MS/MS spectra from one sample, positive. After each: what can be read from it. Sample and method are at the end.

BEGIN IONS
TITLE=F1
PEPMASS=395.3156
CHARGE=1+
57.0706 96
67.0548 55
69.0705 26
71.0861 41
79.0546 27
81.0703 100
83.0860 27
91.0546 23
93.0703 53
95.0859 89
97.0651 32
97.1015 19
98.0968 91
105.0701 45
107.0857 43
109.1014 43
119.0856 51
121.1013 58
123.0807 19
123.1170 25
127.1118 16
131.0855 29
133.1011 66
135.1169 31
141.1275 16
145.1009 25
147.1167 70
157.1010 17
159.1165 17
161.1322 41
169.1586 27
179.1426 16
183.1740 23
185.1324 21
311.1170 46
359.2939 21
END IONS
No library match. No formula scored well. Small ions: 161.1322 C12H17+, 159.1165 C12H15+, 157.1010 C12H13+, 147.1167 C11H15+, 145.1009 C11H13+, 141.1275 C9H17O+, 135.1169 C10H15+, 133.1011 C10H13+, 131.0855 C10H11+, 127.1118 C8H15O+, 123.1170 C9H15+, 123.0807 C8H11O+, 121.1013 C9H13+, 119.0856 C9H11+, 109.1014 C8H13+, 107.0857 C8H11+, 105.0701 C8H9+, 98.0968 C6H12N+, 97.1015 C7H13+, 97.0651 C6H9O+, 95.0859 C7H11+, 93.0703 C7H9+, 91.0546 C7H7+, 83.0860 C6H11+, 81.0703 C6H9+, 79.0546 C6H7+, 71.0861 C5H11+, 69.0705 C5H9+, 67.0548 C5H7+, 57.0706 C4H9+. Possible markers: 91.0546 (benzyl or tropylium). tR 4.5 min.

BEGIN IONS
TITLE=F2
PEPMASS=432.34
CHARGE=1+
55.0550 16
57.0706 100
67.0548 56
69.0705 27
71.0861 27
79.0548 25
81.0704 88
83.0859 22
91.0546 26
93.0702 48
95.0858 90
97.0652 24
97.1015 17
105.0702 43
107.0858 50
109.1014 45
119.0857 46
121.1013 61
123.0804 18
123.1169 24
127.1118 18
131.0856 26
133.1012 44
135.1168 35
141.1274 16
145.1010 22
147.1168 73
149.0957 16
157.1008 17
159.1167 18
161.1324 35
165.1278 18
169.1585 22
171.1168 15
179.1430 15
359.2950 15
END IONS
C24H47O6+; most likely C24H46O6 as [M+H]+. No structure assigned. The selected precursor is its M+1 isotope peak. Confidence 0.91. tR 4.5 min.

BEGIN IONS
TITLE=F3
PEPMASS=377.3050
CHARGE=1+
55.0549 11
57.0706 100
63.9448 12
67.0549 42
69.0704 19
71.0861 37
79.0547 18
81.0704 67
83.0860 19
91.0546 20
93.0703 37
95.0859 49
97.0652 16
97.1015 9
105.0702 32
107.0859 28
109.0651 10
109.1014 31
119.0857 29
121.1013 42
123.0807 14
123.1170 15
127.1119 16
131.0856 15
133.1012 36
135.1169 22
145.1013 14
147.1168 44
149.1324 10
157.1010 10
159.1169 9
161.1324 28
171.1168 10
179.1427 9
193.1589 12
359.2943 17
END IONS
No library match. No formula scored well. Small ions: 171.1168 C13H15+, 161.1324 C12H17+, 159.1169 C12H15+, 157.1010 C12H13+, 149.1324 C11H17+, 147.1168 C11H15+, 145.1013 C11H13+, 135.1169 C10H15+, 133.1012 C10H13+, 131.0856 C10H11+, 127.1119 C8H15O+, 123.1170 C9H15+, 123.0807 C8H11O+, 121.1013 C9H13+, 119.0857 C9H11+, 109.1014 C8H13+, 109.0651 C7H9O+, 107.0859 C8H11+, 105.0702 C8H9+, 97.1015 C7H13+, 97.0652 C6H9O+, 95.0859 C7H11+, 93.0703 C7H9+, 91.0546 C7H7+, 83.0860 C6H11+, 81.0704 C6H9+, 79.0547 C6H7+, 71.0861 C5H11+, 69.0704 C5H9+, 67.0549 C5H7+, 55.0549 C4H7+. Possible markers: 91.0546 (benzyl or tropylium). tR 4.5 min.

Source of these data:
Sample origin: Euphorbiaceae
Mass spectrometer: Q-Exactive Plus
Preparation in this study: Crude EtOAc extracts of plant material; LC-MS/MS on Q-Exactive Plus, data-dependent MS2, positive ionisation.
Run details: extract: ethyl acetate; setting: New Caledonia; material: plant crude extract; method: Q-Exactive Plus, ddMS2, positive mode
Data set: New Caledonian Euphorbiaceae part2
